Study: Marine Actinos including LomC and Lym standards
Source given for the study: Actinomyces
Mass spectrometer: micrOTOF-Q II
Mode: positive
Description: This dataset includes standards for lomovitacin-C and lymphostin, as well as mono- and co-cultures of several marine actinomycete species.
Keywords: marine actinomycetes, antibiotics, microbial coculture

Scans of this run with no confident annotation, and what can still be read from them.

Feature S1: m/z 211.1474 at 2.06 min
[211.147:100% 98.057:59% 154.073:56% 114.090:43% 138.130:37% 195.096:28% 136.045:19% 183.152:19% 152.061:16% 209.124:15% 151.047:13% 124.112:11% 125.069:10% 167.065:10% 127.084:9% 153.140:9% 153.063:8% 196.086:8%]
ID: Ion formula probably C11H19N2O2+.

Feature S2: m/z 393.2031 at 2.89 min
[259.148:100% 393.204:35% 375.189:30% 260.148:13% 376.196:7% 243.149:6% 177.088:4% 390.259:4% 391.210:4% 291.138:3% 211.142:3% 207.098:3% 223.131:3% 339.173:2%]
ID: Likely formula C20H28N2O6 ([M+H]+, ion C20H29N2O6+). Much of the strong signal is not assigned to this ion.

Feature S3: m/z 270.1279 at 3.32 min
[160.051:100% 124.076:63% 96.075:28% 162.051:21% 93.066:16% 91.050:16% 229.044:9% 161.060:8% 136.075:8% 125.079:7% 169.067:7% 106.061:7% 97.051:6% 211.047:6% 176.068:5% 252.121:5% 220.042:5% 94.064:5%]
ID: Ion formula probably C14H21ClNO2+.
Possible structures for C14H20ClNO2 [M+H]+ (probability): CC1=C(CCCl)C(=O)NC1C(O)C1C=CCCC1: 39% | something else: 61%
Fragment ions: 94.064: C6H8N+ loss of C8H13ClO2 | 124.076: C7H10NO+ loss of C7H11ClO | 136.075: C8H10NO+ loss of C6H11ClO | 160.051: C7H11ClNO+ loss of C7H10O

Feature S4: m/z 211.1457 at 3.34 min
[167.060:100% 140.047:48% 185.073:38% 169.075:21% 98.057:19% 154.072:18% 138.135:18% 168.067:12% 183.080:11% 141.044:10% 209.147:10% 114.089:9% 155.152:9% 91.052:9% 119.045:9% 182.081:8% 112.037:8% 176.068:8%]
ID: Likely formula C11H18N2O2 ([M+H]+, ion C11H19N2O2+). Much of the strong signal is not assigned to this ion.

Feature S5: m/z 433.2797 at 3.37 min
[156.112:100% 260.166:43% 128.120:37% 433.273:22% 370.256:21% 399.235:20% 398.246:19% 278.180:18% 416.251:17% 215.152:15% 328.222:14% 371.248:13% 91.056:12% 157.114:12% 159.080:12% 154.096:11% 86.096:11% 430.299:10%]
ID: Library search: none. No formula scored well. Precursor loses NH3 to 416.251. Small ions: 86.096 C5H12N+.

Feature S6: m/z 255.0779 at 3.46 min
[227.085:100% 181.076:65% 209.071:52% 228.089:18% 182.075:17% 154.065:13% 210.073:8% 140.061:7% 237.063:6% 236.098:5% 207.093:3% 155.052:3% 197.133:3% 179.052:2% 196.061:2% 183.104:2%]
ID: Likely formula C14H10N2O3 ([M+H]+, ion C14H11N2O3+).
Possible structures for C14H10N2O3 [M+H]+ (probability): 9H-Pyrido(3,4-b)indole-3-carboxylic acid, 1-acetyl-, CC(=O)c1nc(C(=O)O)cc2c1[nH]c1ccccc12: 15% | O=C(O)c1cc2c([nH]c3ccccc32)c(C=CO)n1 (in silico): 10% | something else: 75%
Fragment ions: 154.065: C11H8N+ loss of C3H3NO3 | 181.076: C12H9N2+ loss of C2H2O3 | 209.071: C13H9N2O+ loss of CH2O2

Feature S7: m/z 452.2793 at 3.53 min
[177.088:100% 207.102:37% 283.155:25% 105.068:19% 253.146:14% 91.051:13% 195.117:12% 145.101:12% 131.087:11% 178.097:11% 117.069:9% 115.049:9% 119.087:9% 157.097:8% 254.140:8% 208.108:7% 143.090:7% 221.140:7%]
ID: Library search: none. Ranked ion formulas (unconfirmed): C23H38N3O6+ (93% of fragment height). Small ions: 115.049 C4H7N2O2+.

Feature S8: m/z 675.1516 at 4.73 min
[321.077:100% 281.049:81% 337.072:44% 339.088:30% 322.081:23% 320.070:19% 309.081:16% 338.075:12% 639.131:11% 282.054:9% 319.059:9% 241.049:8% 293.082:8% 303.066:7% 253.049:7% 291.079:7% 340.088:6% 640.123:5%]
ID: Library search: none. Ranked ion formulas (unconfirmed): C38H27O12+ (94% of fragment height). Top candidate: [M+H]+ of C38H26O12. If C38H27O12+: peaks explained: 639.131 C38H23O10+, 339.088 C19H15O6+, 337.072 C19H13O6+, 321.077 C19H13O5+, 319.059 C19H11O5+, 303.066 C19H11O4+, 293.082 C18H13O4+, 253.049 C15H9O4+, 241.049 C14H9O4+. Precursor loses 2 H2O to 639.131.
